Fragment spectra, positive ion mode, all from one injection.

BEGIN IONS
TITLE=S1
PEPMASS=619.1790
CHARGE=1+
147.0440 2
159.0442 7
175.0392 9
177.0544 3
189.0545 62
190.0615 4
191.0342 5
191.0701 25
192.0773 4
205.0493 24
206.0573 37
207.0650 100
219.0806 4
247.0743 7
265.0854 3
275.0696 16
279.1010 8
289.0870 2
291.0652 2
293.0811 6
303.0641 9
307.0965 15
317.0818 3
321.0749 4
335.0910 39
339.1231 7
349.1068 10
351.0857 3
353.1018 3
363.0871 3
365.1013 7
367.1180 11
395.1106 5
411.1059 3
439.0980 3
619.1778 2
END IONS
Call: Tentative composition C33H31O12+. This scan alone may not settle the call. Elutes at 290 s.
Peaks: m/z 159.0442 C10H7O2+ | m/z 175.0392 C10H7O3+ | m/z 189.0545 C11H9O3+ | m/z 191.0342 C10H7O4+ | m/z 191.0701 C11H11O3+ | m/z 205.0493 C11H9O4+ | m/z 206.0573 C11H10O4+• | m/z 207.0650 C11H11O4+ | m/z 279.1010 C18H15O3+ | m/z 293.0811 C18H13O4+ | m/z 307.0965 C19H15O4+ | m/z 335.0910 C20H15O5+ | m/z 339.1231 C20H19O5+ | m/z 349.1068 C21H17O5+ | m/z 365.1013 C21H17O6+ | m/z 367.1180 C21H19O6+ | m/z 619.1778 C33H31O12+ (precursor)

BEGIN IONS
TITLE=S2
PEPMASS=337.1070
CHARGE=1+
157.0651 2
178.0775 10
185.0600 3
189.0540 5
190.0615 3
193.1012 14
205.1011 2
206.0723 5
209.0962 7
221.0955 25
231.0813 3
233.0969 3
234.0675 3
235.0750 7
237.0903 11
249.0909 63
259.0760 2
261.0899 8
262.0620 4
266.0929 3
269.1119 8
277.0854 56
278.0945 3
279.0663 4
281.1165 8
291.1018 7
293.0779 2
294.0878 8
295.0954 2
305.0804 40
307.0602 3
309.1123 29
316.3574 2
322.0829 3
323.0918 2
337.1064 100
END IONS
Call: Tentative composition C20H17O5+. Elutes at 290 s.
Peaks: m/z 178.0775 C14H10+• | m/z 185.0600 C12H9O2+ | m/z 189.0540 C11H9O3+ | m/z 193.1012 C15H13+ | m/z 209.0962 C15H13O+ | m/z 221.0955 C16H13O+ | m/z 231.0813 C17H11O+ | m/z 233.0969 C17H13O+ | m/z 235.0750 C16H11O2+ | m/z 249.0909 C17H13O2+ | m/z 277.0854 C18H13O3+ | m/z 279.0663 C17H11O4+ | m/z 291.1018 C19H15O3+ | m/z 305.0804 C19H13O4+ | m/z 307.0602 C18H11O5+ | m/z 309.1123 C19H17O4+ | m/z 337.1064 C20H17O5+ (precursor)

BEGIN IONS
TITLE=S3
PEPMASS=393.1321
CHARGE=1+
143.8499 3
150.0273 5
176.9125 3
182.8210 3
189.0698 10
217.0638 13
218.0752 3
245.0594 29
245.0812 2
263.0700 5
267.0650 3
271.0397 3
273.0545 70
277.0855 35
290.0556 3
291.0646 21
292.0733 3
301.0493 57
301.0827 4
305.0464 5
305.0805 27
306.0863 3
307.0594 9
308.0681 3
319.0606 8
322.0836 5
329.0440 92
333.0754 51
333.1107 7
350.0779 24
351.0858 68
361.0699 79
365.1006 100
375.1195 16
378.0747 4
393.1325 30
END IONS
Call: Tentative composition C21H22NaO6+. Possibly formed in the source. Elutes at 291 s.

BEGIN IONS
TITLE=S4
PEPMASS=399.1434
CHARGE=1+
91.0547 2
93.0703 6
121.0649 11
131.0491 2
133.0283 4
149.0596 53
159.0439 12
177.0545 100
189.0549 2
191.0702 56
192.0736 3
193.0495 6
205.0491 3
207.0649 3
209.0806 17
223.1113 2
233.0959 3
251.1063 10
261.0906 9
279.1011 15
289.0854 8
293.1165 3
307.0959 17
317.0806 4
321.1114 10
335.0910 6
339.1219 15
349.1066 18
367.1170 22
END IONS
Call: Tentative composition C22H23O7+. Elutes at 294 s.
Peaks: m/z 93.0703 C7H9+ | m/z 121.0649 C8H9O+ | m/z 149.0596 C9H9O2+ | m/z 159.0439 C10H7O2+ | m/z 177.0545 C10H9O3+ | m/z 191.0702 C11H11O3+ | m/z 193.0495 C10H9O4+ | m/z 209.0806 C11H13O4+ | m/z 251.1063 C17H15O2+ | m/z 261.0906 C18H13O2+ | m/z 279.1011 C18H15O3+ | m/z 289.0854 C19H13O3+ | m/z 335.0910 C20H15O5+ | m/z 349.1066 C21H17O5+ | m/z 367.1170 C21H19O6+

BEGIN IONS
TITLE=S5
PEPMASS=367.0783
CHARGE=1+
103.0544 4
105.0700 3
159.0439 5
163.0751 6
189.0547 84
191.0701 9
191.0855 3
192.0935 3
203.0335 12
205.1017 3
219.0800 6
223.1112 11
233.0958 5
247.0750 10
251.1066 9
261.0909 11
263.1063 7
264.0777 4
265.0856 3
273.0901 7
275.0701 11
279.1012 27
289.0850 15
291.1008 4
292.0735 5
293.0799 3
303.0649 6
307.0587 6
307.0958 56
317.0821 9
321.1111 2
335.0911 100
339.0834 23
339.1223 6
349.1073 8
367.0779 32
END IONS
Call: C18H16NaO7+; most likely C18H16O7 as [M+Na]+. No structure assigned. Another ion of the same compound would help confirm this. Elutes at 296 s.
Peaks: m/z 159.0439 C10H7O2+ | m/z 163.0751 C10H11O2+ | m/z 189.0547 C11H9O3+ | m/z 191.0701 C11H11O3+ | m/z 203.0335 C11H7O4+ | m/z 219.0800 C16H11O+ | m/z 247.0750 C17H11O2+ | m/z 275.0701 C18H11O3+ | m/z 289.0850 C17H14NaO3+ | m/z 307.0587 C16H12NaO5+ | m/z 339.0834 C17H16NaO6+ | m/z 367.0779 C18H16NaO7+ (precursor)

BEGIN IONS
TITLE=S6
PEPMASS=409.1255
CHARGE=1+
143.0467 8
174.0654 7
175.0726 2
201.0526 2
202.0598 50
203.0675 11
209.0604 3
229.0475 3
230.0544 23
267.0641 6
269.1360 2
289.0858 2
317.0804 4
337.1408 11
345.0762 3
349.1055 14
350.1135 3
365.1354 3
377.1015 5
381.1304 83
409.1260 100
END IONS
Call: C21H22NaO7+; most likely C21H22O7 as [M+Na]+. No structure assigned. Elutes at 299 s.
Peaks: m/z 143.0467 C8H8NaO+ | m/z 202.0598 C10H11NaO3+• | m/z 203.0675 C10H12NaO3+ | m/z 230.0544 C11H11NaO4+• | m/z 267.0641 C14H12NaO4+ | m/z 317.0804 C20H13O4+ | m/z 337.1408 C19H22NaO4+ | m/z 349.1055 C19H18NaO5+ | m/z 365.1354 C20H22NaO5+ | m/z 381.1304 C20H22NaO6+ | m/z 409.1260 C21H22NaO7+ (precursor)

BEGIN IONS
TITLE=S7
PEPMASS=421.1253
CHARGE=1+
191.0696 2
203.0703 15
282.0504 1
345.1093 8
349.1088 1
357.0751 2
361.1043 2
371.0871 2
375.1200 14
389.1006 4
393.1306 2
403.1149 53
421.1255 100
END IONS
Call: C22H22NaO7+; most likely C22H22O7 as [M+Na]+. No structure assigned. Elutes at 302 s.
Peaks: m/z 191.0696 C11H11O3+ | m/z 203.0703 C12H11O3+ | m/z 345.1093 C20H18NaO4+ | m/z 375.1200 C21H20NaO5+ | m/z 389.1006 C21H18NaO6+ | m/z 393.1306 C21H22NaO6+ | m/z 403.1149 C22H20NaO6+ | m/z 421.1255 C22H22NaO7+ (precursor)

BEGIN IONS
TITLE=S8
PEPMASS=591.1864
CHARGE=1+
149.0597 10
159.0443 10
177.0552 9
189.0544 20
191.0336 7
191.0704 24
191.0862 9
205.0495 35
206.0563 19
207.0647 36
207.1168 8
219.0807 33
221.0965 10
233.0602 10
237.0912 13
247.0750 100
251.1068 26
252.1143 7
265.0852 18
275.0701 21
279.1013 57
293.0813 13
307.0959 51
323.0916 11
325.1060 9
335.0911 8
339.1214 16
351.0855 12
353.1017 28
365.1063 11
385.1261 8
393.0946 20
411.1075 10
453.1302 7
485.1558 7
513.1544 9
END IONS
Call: Unassigned. Elutes at 303 s.

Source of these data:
Species: Stachytarpheta cayennensis
MS platform: Q Exactive
This injection: extract: methanol-water (4:1); method: C18 reverse phase, positive mode, Q Exactive; material: plant; latitude and longitude as deposited: 21.63 N, 158.04 W
Dataset: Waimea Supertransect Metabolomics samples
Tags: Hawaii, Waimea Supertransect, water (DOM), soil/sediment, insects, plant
